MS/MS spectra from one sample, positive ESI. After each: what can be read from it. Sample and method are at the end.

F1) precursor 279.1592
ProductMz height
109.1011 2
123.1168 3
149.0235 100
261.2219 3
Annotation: Tentatively Dibutyl phthalate, CCCCOC(=O)c1ccccc1C(=O)OCCCC or a related isomer (C16H22O4, [M+H]+). Likely class: Benzene and substituted derivatives. (p = 0.52). Eluted at 5.9 min.
Fragment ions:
  m/z 149.0235 C8H5O3+
Candidates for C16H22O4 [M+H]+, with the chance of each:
  Dibutyl phthalate, CCCCOC(=O)c1ccccc1C(=O)OCCCC, p=52%
  Diisobutyl phthalate, CC(C)COC(=O)c1ccccc1C(=O)OCC(C)C, p=7%
  MEHP, CCCCC(CC)COC(=O)c1ccccc1C(=O)O, p=5%
  not listed, p=36%

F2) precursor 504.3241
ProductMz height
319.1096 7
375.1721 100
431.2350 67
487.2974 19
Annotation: Best ion formula, uncertain: C29H47NO4P+. (p = 0.59). Eluted at 6.1 min.
Fragment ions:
  m/z 319.1096 C17H20O4P+
  m/z 375.1721 C21H28O4P+
  m/z 431.2350 C25H36O4P+ loss of C4H11N
  m/z 487.2974 C29H44O4P+ loss of NH3
Candidates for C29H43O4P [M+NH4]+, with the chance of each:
  CC(C)(C)c1cc2c(c(C(C)(C)C)c1)OP(=O)(O)Oc1c(cc(C(C)(C)C)cc1C(C)(C)C)C2, p=47%
  not listed, p=53%

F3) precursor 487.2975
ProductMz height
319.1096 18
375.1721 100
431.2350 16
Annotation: Tentatively CC(C)(C)c1cc2c(c(C(C)(C)C)c1)OP(=O)(O)Oc1c(cc(C(C)(C)C)cc1C(C)(C)C)C2 (C29H43O4P, [M+H]+). Likely class: Organic phosphoric acids and derivatives. (p = 0.54). Eluted at 6.1 min.
Fragment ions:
  m/z 319.1096 C17H20O4P+
  m/z 375.1721 C21H28O4P+
  m/z 431.2350 C25H36O4P+ loss of C4H8
Candidates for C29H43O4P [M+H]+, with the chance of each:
  CC(C)(C)c1cc2c(c(C(C)(C)C)c1)OP(=O)(O)Oc1c(cc(C(C)(C)C)cc1C(C)(C)C)C2, p=54%
  CC(C)(C)c1ccc2c(C(C)(C)C)c1Cc1c(C(C)(C)C)ccc(c1C(C)(C)C)OP(=O)(O)O2, p=4%
  COP1(=O)Oc2c(cc(C(C)(C)C)cc2C(C)(C)C)-c2cc(C(C)(C)C)cc(C(C)(C)C)c2O1, p=4%
  CC(C)(C)c1cc2c(c(C(C)(C)C)c1)Cc1c(cc(C(C)(C)C)cc1C(C)(C)C)OP(=O)(O)O2, p=4%
  not listed, p=34%

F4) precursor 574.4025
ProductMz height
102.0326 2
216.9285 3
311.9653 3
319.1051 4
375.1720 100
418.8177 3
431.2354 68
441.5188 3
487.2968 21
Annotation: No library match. Ranked ion formulas (unconfirmed): C34H57NO4P+ (score 0.82, explains 69%). If C34H57NO4P+: fragments: 487.2968 C29H44O4P+, 431.2354 C25H36O4P+, 375.1720 C21H28O4P+. Eluted at 6.1 min.

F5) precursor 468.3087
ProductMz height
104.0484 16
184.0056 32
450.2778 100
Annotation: Ion formula C22H47NO7P+; adduct and structure open. A better scan would help confirm this. Eluted at 6.2 min.

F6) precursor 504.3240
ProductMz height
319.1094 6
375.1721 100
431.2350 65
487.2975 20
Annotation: Best ion formula, uncertain: C29H47NO4P+. (p = 0.59). Eluted at 6.3 min.
Fragment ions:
  m/z 319.1094 C17H20O4P+
  m/z 375.1721 C21H28O4P+
  m/z 431.2350 C25H36O4P+ loss of C4H11N
  m/z 487.2975 C29H44O4P+ loss of NH3
Candidates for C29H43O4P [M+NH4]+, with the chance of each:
  CC(C)(C)c1cc2c(c(C(C)(C)C)c1)OP(=O)(O)Oc1c(cc(C(C)(C)C)cc1C(C)(C)C)C2, p=47%
  not listed, p=53%

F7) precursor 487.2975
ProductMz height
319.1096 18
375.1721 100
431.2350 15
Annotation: Tentatively CC(C)(C)c1cc2c(c(C(C)(C)C)c1)OP(=O)(O)Oc1c(cc(C(C)(C)C)cc1C(C)(C)C)C2 (C29H43O4P, [M+H]+). Likely class: Organic phosphoric acids and derivatives. (p = 0.54). Eluted at 6.3 min.
Fragment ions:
  m/z 319.1096 C17H20O4P+
  m/z 375.1721 C21H28O4P+
  m/z 431.2350 C25H36O4P+ loss of C4H8
Candidates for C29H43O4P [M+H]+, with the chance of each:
  CC(C)(C)c1cc2c(c(C(C)(C)C)c1)OP(=O)(O)Oc1c(cc(C(C)(C)C)cc1C(C)(C)C)C2, p=54%
  CC(C)(C)c1ccc2c(C(C)(C)C)c1Cc1c(C(C)(C)C)ccc(c1C(C)(C)C)OP(=O)(O)O2, p=4%
  COP1(=O)Oc2c(cc(C(C)(C)C)cc2C(C)(C)C)-c2cc(C(C)(C)C)cc(C(C)(C)C)c2O1, p=4%
  CC(C)(C)c1cc2c(c(C(C)(C)C)c1)Cc1c(cc(C(C)(C)C)cc1C(C)(C)C)OP(=O)(O)O2, p=4%
  not listed, p=34%

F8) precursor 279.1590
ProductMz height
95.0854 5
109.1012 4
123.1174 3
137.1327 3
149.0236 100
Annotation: Tentatively Dibutyl phthalate, CCCCOC(=O)c1ccccc1C(=O)OCCCC or a related isomer (C16H22O4, [M+H]+). Likely class: Benzene and substituted derivatives. (p = 0.52). Eluted at 6.5 min.
Fragment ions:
  m/z 95.0854 C7H11+
  m/z 149.0236 C8H5O3+
Candidates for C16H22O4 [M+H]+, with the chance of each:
  Dibutyl phthalate, CCCCOC(=O)c1ccccc1C(=O)OCCCC, p=52%
  Diisobutyl phthalate, CC(C)COC(=O)c1ccccc1C(=O)OCC(C)C, p=7%
  MEHP, CCCCC(CC)COC(=O)c1ccccc1C(=O)O, p=5%
  not listed, p=36%

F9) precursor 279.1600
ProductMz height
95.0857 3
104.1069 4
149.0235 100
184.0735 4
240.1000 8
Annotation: Tentatively Dibutyl phthalate, CCCCOC(=O)c1ccccc1C(=O)OCCCC or a related isomer (C16H22O4, [M+H]+). Likely class: Benzene and substituted derivatives. (p = 0.51). Eluted at 6.6 min.
Fragment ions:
  m/z 149.0235 C8H5O3+
Candidates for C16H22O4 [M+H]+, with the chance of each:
  Dibutyl phthalate, CCCCOC(=O)c1ccccc1C(=O)OCCCC, p=51%
  Diisobutyl phthalate, CC(C)COC(=O)c1ccccc1C(=O)OCC(C)C, p=7%
  MEHP, CCCCC(CC)COC(=O)c1ccccc1C(=O)O, p=5%
  not listed, p=37%

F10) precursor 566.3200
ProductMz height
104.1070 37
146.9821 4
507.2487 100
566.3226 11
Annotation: Probably LPC 20:4, C28H50NO7P, as [M+Na]+. (p = 0.89). Eluted at 6.7 min.
Fragment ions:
  m/z 104.1070 C5H14NO+
  m/z 146.9821 C2H5NaO4P+
  m/z 507.2487 C25H41NaO7P+ loss of C3H9N
  m/z 566.3226 C28H50NNaO7P+ (precursor)

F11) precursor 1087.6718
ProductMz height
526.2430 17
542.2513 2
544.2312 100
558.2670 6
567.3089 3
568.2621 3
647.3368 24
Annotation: Ion formula C56H101N2O14P2+; adduct and structure open. A better scan would help confirm this. Some main peaks are unassigned, so the spectrum may be mixed. Eluted at 6.8 min.

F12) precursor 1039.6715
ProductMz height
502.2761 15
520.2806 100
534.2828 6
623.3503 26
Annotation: Best ion formula, uncertain: C52H101N2O14P2+. A better scan would help confirm this. Some main peaks are unassigned, so the spectrum may be mixed. Eluted at 6.9 min.

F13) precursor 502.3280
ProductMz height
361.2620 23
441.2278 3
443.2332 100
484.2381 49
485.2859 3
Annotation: Best ion formula, uncertain: C26H49NO6P+. A better scan would help confirm this. Some main peaks are unassigned, so the spectrum may be mixed. Eluted at 6.9 min.

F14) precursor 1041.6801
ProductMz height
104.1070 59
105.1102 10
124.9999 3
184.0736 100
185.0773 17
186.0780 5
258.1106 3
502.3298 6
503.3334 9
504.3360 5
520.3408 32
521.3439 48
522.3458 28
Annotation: Best ion formula, uncertain: C52H101N2O14P2+. The selected precursor is its M+2 isotope peak. (p = 0.77). Eluted at 6.9 min.

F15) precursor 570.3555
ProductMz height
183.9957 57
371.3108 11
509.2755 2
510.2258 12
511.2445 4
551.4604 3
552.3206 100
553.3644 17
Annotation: Ion formula C30H53NO7P+; adduct and structure open. Likely class: Glycerophospholipids. A better scan would help confirm this. (p = 0.91). Eluted at 7.1 min.
Fragment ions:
  m/z 552.3206 C30H49O7P+•

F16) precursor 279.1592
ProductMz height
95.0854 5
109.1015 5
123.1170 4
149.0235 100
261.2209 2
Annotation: Tentatively Dibutyl phthalate, CCCCOC(=O)c1ccccc1C(=O)OCCCC or a related isomer (C16H22O4, [M+H]+). Likely class: Benzene and substituted derivatives. (p = 0.52). Eluted at 7.2 min.
Fragment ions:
  m/z 95.0854 C7H11+
  m/z 109.1015 C8H13+
  m/z 123.1170 C9H15+
  m/z 149.0235 C8H5O3+
Candidates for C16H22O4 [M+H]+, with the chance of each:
  Dibutyl phthalate, CCCCOC(=O)c1ccccc1C(=O)OCCCC, p=52%
  Diisobutyl phthalate, CC(C)COC(=O)c1ccccc1C(=O)OCC(C)C, p=7%
  MEHP, CCCCC(CC)COC(=O)c1ccccc1C(=O)O, p=5%
  not listed, p=36%

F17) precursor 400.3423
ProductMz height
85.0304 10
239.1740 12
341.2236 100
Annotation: Best ion formula, uncertain: C23H46NO4+. Some main peaks are unassigned, so the spectrum may be mixed. Eluted at 7.3 min.

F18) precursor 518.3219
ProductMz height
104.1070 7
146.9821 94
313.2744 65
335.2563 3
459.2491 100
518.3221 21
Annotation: A weak lead: LPC 16:0, C24H50NO7P, [M+Na]+. (p = 0.64). Eluted at 7.4 min.
Fragment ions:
  m/z 104.1070 C5H14NO+
  m/z 146.9821 C2H5NaO4P+
  m/z 313.2744 C19H37O3+
  m/z 459.2491 C21H41NaO7P+ loss of C3H9N
  m/z 518.3221 C24H50NNaO7P+ (precursor)

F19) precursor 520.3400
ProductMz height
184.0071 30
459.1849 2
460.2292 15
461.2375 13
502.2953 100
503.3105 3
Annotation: Ion formula C26H51NO7P+; adduct and structure open. A better scan would help confirm this. Some main peaks are unassigned, so the spectrum may be mixed. Eluted at 7.4 min.

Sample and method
Sample origin: Homo sapiens
MS platform: LTQ Velos ETD
Study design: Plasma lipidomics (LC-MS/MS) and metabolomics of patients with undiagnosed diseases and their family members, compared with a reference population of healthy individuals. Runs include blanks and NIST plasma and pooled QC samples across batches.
Sample metadata: clinical group: undiagnosed disease network participant (proband or relative); material: blood plasma; method: LC-MS/MS lipidomics, positive mode
Project: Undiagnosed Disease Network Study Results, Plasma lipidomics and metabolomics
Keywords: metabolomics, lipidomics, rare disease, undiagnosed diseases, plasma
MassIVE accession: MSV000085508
